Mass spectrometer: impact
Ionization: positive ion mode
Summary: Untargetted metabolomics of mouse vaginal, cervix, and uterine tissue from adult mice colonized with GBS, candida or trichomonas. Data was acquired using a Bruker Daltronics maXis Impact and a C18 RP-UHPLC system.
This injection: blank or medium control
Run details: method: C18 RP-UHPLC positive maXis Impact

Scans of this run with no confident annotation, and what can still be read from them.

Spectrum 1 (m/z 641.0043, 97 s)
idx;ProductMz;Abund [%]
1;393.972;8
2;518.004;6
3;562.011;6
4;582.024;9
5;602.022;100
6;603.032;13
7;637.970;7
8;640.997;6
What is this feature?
Reads as inorganic or metal-containing ion. This scan alone may not settle the call. Confidence 0.72.

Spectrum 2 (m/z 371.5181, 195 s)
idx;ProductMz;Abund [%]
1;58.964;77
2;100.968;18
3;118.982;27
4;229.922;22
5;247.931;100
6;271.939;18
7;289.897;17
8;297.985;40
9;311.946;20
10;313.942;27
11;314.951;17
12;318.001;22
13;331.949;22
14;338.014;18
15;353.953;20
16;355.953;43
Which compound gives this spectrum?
Reads as inorganic or metal-containing ion. This scan alone may not settle the call. Confidence 0.74.

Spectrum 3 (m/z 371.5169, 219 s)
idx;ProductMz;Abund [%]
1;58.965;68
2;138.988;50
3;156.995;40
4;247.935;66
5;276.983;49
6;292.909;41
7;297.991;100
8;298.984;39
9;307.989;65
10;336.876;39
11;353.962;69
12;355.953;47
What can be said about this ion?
Reads as inorganic or metal-containing ion. This scan alone may not settle the call. Confidence 0.76.

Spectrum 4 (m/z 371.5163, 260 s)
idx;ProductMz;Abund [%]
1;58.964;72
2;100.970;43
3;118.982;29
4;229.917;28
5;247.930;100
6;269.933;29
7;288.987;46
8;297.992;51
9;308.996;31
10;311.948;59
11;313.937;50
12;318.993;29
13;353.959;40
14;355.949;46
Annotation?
Reads as inorganic or metal-containing ion. This scan alone may not settle the call. Confidence 0.66.

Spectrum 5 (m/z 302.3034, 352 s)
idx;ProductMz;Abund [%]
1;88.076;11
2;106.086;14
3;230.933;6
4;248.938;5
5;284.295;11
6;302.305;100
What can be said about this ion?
Ion formula probably C18H40NO2+. This scan alone may not settle the call. Confidence 0.80.
Fragment ions: 302.305 precursor | 284.295 C18H38NO+ loss of H2O | 106.086 C4H12NO2+ loss of C14H28 | 88.076 C4H10NO+
Candidates, with the chance of each: 0.30 stearic acid, CCCCCCCCCCCCCCCCCC(=O)O as [M+NH4]+ | 0.05 2,2'-(Tetradecylimino)diethanol, CCCCCCCCCCCCCCN(CCO)CCO as [M+H]+ | 0.65 other

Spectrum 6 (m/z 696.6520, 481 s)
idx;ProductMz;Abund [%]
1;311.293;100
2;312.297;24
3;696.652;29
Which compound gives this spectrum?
Ion formula probably C43H86NO5+. Confidence 0.61.
Fragment ions: 696.652 precursor | 311.293 C20H39O2+
Candidates for C43H86NO5 [M]+, with the chance of each: 0.48 2-hydroxyethyl-methyl-bis(2-octadecanoyloxyethyl)azanium, CCCCCCCCCCCCCCCCCC(=O)OCC[N+](C)(CCO)CCOC(=O)CCCCCCCCCCCCCCCCC | 0.52 other

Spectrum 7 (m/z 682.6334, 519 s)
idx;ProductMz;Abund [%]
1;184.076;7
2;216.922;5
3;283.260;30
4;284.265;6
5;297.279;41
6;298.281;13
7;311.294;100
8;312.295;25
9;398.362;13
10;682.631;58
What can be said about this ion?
Ion formula probably C42H84NO5+. Confidence 0.64.
Fragment ions: 682.631 precursor | 398.362 C24H48NO3+ | 311.294 C20H39O2+ | 297.279 C19H37O2+
Candidates for C42H83NO5 [M+H]+, with the chance of each: 0.30 CCCCCCCCCCCCCCCCCC(=O)OCCN(CCO)CCOC(=O)CCCCCCCCCCCCCCCCC | 0.70 other

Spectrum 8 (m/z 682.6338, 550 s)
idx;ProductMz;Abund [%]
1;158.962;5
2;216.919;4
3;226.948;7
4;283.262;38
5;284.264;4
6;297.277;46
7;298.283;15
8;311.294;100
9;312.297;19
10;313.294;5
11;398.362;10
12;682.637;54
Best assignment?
Ion formula probably C42H84NO5+. Confidence 0.64.
Fragment ions: 682.637 precursor | 398.362 C24H48NO3+ | 311.294 C20H39O2+ | 297.277 C19H37O2+ | 283.262 C18H35O2+
Candidates for C42H83NO5 [M+H]+, with the chance of each: 0.30 CCCCCCCCCCCCCCCCCC(=O)OCCN(CCO)CCOC(=O)CCCCCCCCCCCCCCCCC | 0.70 other

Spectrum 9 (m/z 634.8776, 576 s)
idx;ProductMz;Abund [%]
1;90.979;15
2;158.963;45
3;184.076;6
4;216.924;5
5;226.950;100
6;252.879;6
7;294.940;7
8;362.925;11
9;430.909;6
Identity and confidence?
Reads as inorganic or metal-containing ion. Confidence 0.80.

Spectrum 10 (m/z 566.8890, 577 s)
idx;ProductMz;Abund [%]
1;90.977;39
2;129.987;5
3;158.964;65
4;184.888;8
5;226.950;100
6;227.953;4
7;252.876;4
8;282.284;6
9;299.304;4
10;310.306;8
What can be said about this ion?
Likely salt cluster ion: C8O8F12Na5+. Confidence 0.82.

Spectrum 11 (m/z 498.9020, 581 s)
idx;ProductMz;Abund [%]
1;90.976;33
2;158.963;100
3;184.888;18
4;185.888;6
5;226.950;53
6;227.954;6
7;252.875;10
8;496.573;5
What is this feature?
Likely salt cluster ion: C7H3O10F6Na6+. Confidence 0.96.

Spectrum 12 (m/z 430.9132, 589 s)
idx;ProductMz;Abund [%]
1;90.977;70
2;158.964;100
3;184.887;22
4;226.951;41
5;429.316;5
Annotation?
Likely salt cluster ion: C6H6O12Na7+. Confidence 0.84.

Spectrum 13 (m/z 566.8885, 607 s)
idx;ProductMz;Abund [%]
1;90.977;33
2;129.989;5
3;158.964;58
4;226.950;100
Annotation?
Reads as inorganic or metal-containing ion. Confidence 0.80.

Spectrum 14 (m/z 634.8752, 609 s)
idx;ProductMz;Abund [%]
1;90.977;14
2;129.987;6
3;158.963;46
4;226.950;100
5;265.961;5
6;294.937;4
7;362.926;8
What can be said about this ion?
Reads as inorganic or metal-containing ion. Confidence 0.80.

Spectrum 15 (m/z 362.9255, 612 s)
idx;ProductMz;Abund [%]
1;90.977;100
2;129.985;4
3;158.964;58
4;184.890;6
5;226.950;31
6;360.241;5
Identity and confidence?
Reads as inorganic or metal-containing ion. Confidence 0.80.

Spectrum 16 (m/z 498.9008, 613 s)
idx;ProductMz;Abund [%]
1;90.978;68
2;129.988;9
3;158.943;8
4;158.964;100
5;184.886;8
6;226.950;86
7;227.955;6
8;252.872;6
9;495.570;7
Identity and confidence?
Likely salt cluster ion: C7H3O10F6Na6+. Confidence 0.96.

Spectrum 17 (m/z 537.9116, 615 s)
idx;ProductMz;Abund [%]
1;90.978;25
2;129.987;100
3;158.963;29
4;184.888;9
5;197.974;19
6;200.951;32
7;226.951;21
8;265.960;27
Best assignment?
Reads as inorganic or metal-containing ion. Confidence 0.80.

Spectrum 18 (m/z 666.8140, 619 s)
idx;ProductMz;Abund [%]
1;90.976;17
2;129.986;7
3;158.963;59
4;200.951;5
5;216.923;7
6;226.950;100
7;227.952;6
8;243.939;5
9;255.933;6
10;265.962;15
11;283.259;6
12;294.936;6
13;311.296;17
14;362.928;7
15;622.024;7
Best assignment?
Reads as inorganic or metal-containing ion. Confidence 0.80.

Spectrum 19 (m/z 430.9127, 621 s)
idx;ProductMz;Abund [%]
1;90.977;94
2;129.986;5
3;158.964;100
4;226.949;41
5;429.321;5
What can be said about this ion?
Likely salt cluster ion: C6H6O12Na7+. Confidence 0.84.

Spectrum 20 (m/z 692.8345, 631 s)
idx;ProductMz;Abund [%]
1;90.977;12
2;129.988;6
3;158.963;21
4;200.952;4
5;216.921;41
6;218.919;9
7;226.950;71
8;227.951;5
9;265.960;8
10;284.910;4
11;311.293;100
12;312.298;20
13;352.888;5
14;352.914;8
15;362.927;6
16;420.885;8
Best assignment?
Reads as inorganic or metal-containing ion. Confidence 0.80.

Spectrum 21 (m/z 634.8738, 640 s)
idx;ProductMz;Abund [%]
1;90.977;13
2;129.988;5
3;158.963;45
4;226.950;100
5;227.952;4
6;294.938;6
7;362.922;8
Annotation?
Reads as inorganic or metal-containing ion. Confidence 0.80.

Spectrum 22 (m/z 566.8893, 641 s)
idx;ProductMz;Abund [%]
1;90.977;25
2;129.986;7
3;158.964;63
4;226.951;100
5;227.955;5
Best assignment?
Reads as inorganic or metal-containing ion. Confidence 0.80.

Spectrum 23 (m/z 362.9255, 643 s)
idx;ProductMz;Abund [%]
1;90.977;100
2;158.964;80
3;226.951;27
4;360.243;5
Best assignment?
Reads as inorganic or metal-containing ion. Confidence 0.80.

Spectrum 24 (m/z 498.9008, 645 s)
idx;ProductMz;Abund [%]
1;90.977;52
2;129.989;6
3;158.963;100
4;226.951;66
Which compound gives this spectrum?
Likely salt cluster ion: C7H3O10F6Na6+. Confidence 0.96.

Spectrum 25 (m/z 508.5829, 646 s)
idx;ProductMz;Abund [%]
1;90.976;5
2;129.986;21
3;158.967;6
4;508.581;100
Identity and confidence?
Reads as inorganic or metal-containing ion. Confidence 0.80.
